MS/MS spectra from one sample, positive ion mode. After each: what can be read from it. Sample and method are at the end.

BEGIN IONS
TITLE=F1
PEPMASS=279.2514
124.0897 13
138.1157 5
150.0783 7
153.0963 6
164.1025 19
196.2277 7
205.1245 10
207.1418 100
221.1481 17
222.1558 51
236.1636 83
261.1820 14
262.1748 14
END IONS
Tentative composition C16H31N4+. A better scan would help confirm this. Some main peaks are unassigned, so the spectrum may be mixed. tR 5111 s.

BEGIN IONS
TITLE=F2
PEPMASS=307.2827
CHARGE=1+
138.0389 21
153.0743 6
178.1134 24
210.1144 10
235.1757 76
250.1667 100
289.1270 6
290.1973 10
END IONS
Ion formula C18H35N4+; adduct and structure open. A better scan would help confirm this. Some main peaks are unassigned, so the spectrum may be mixed. tR 5130 s.

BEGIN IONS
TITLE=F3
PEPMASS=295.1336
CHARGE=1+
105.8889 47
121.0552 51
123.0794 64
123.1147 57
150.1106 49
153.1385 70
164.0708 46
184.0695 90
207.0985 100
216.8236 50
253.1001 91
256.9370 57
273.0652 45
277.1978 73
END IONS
Reads as siloxane background ion. A better scan would help confirm this. (p = 0.93). tR 5036 s.

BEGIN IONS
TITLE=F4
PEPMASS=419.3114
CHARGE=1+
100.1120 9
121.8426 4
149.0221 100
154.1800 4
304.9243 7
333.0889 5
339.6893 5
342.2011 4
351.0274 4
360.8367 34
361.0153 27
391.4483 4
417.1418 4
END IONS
[M+H]+ of C26H42O4; a weak lead is Diisononyl phthalate, CC(C)CCCCCCOC(=O)c1ccccc1C(=O)OCCCCCCC(C)C or something close to it. (p = 0.53). tR 5071 s.
Candidates for C26H42O4 [M+H]+, with the chance of each: 0.24 Diisononyl phthalate, CC(C)CCCCCCOC(=O)c1ccccc1C(=O)OCCCCCCC(C)C | 0.76 other
Peak formulas, by exact mass: 149.0221 C8H5O3+

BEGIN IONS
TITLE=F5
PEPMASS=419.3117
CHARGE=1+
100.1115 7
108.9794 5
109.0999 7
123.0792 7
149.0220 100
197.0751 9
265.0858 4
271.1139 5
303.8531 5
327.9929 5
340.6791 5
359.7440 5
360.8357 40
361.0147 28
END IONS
[M+H]+ of C26H42O4; a weak lead is Diisononyl phthalate, CC(C)CCCCCCOC(=O)c1ccccc1C(=O)OCCCCCCC(C)C or something close to it. (p = 0.54). tR 5132 s.
Candidates for C26H42O4 [M+H]+, with the chance of each: 0.24 Diisononyl phthalate, CC(C)CCCCCCOC(=O)c1ccccc1C(=O)OCCCCCCC(C)C | 0.76 other
Peak formulas, by exact mass: 149.0220 C8H5O3+ | 123.0792 C8H11O+ | 109.0999 C8H13+

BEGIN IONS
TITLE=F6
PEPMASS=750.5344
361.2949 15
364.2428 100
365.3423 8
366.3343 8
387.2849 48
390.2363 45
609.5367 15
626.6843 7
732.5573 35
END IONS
Ion formula C43H77NO7P+; adduct and structure open. A better scan would help confirm this. tR 5059 s.

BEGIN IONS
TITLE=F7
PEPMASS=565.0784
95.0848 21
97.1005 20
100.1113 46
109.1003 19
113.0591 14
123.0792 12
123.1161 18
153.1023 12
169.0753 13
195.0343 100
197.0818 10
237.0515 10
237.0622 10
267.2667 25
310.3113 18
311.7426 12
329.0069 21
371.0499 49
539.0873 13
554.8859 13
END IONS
Formula candidates: C16H27N2O16P2+ (score 0.63, explains 78%). The first would be C16H26N2O16P2 as [M+H]+. Assuming C16H27N2O16P2+: fragment formulas: 371.0499 C15H16O9P+, 329.0069 C7H9N2O13+, 237.0622 C7H14N2O5P+, 237.0515 C8H14O6P+, 169.0753 C11H9N2+, 123.1161 C9H15+, 123.0792 C8H11O+, 113.0591 C6H9O2+, 109.1003 C8H13+, 100.1113 C6H14N+, 97.1005 C7H13+, 95.0848 C7H11+. tR 5060 s.

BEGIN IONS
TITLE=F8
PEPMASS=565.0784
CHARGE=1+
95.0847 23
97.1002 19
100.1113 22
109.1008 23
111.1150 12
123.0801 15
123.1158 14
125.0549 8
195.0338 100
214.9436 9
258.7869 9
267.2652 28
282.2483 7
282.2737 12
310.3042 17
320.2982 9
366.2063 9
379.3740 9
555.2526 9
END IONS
Formula candidates: C16H27N2O16P2+ (score 0.12, explains 52%). Fragments with one fitting formula: 123.1158 C9H15+, 123.0801 C8H11O+, 109.1008 C8H13+, 100.1113 C6H14N+, 97.1002 C7H13+, 95.0847 C7H11+. tR 5148 s.

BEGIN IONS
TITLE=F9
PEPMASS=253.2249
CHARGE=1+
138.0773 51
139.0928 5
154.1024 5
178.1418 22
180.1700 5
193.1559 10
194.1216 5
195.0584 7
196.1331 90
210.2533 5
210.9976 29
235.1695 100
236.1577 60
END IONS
Ion formula C15H29N2O+; adduct and structure open. A better scan would help confirm this. Some main peaks are unassigned, so the spectrum may be mixed. tR 5153 s.

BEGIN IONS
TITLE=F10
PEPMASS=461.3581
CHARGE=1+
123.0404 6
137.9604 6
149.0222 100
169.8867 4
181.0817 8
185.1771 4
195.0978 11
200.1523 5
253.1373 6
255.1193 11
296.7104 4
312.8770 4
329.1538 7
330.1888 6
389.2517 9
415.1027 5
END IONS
C29H49O4+; most likely C29H48O4 as [M+H]+. No structure assigned. (p = 0.78). tR 5129 s.
Candidates for C29H48O4 [M+H]+, with the chance of each: 0.20 1-O-decyl 2-O-undecyl benzene-1,2-dicarboxylate, CCCCCCCCCCCOC(=O)c1ccccc1C(=O)OCCCCCCCCCC | 0.07 2-henicosoxycarbonylbenzoic acid, CCCCCCCCCCCCCCCCCCCCCOC(=O)c1ccccc1C(=O)O | 0.73 other
Peak formulas, by exact mass: 149.0222 C8H5O3+

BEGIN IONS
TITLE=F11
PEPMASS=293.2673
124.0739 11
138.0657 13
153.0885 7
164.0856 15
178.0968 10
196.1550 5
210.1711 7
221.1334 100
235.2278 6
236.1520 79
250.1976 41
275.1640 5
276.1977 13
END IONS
Ion formula C17H33N4+; adduct and structure open. A better scan would help confirm this. Some main peaks are unassigned, so the spectrum may be mixed. tR 5046 s.

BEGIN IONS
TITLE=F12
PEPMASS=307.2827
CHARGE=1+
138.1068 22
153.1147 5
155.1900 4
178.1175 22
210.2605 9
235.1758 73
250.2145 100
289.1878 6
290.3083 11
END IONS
Ion formula C18H35N4+; adduct and structure open. A better scan would help confirm this. Some main peaks are unassigned, so the spectrum may be mixed. tR 5069 s.

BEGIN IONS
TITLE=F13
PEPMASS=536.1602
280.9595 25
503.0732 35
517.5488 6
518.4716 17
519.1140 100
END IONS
Reads as siloxane background ion. A better scan would help confirm this. (p = 0.93). tR 5092 s.

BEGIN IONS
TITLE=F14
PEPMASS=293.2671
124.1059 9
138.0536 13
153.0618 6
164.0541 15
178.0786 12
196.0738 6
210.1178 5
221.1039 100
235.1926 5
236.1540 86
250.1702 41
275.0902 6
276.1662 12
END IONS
Ion formula C17H33N4+; adduct and structure open. A better scan would help confirm this. Some main peaks are unassigned, so the spectrum may be mixed. tR 5107 s.

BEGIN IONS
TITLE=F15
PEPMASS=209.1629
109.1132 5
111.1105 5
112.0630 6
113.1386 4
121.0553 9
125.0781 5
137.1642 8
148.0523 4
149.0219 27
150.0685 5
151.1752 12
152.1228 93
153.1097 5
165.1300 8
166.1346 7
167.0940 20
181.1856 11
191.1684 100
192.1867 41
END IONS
Ion formula C12H21N2O+; adduct and structure open. A better scan would help confirm this. Some main peaks are unassigned, so the spectrum may be mixed. tR 5139 s.

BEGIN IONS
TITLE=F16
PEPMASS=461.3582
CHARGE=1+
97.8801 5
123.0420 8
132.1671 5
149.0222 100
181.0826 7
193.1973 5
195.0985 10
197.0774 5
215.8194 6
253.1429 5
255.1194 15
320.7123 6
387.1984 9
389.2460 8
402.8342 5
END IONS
C29H49O4+; most likely C29H48O4 as [M+H]+. No structure assigned. Class: Benzene and substituted derivatives. (p = 0.78). tR 5066 s.
Candidates for C29H48O4 [M+H]+, with the chance of each: 0.20 1-O-decyl 2-O-undecyl benzene-1,2-dicarboxylate, CCCCCCCCCCCOC(=O)c1ccccc1C(=O)OCCCCCCCCCC | 0.07 2-henicosoxycarbonylbenzoic acid, CCCCCCCCCCCCCCCCCCCCCOC(=O)c1ccccc1C(=O)O | 0.73 other
Peak formulas, by exact mass: 253.1429 C14H21O4+ | 149.0222 C8H5O3+

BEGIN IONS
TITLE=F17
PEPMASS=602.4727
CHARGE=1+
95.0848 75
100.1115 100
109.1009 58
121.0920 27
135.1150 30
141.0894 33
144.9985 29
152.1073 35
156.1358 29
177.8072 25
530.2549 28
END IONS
Tentative composition C37H64NO5+. (p = 0.72). tR 5031 s.
Candidates for C37H63NO5 [M+H]+, with the chance of each: 0.22 COC1CC23COCC(C)(C1OCC(C)(N)C(C)C)C2CCC1C3=CCC2(C)C(C(=O)O)C(C)(C(C)C(C)C)CCC12C | 0.05 CCC(N)(CC)COC1C(OC)CC23COCC1(C)C2CCC1C3=CCC2(C)C(C(=O)O)C(C)(C(C)C(C)C)CCC12C | 0.04 COC1CC23COCC(C)(C1OCC(N)C(C)(C)C)C2CCC1C3=CCC2(C)C(C(=O)O)C(C)(C(C)C(C)C)CCC12C | 0.69 other
Peak formulas, by exact mass: 141.0894 C8H13O2+ | 135.1150 C10H15+ | 109.1009 C8H13+ | 100.1115 C6H14N+ | 95.0848 C7H11+

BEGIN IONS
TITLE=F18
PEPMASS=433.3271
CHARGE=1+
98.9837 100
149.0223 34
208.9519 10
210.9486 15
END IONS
Tentative composition C27H45O4+. Some main peaks are unassigned, so the spectrum may be mixed. tR 5089 s.

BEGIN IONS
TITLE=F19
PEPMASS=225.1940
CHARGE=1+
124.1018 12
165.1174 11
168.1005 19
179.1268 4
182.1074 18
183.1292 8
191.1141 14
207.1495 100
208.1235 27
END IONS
Ion formula C13H25N2O+; adduct and structure open. A better scan would help confirm this. Some main peaks are unassigned, so the spectrum may be mixed. tR 5157 s.

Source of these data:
Organism or sample type: Mus musculus
Run details: strain: C57BL/6J; material: lung; method: LC-MS/MS lipidomics, HSS T3 column, Velos Orbitrap, positive mode
Title: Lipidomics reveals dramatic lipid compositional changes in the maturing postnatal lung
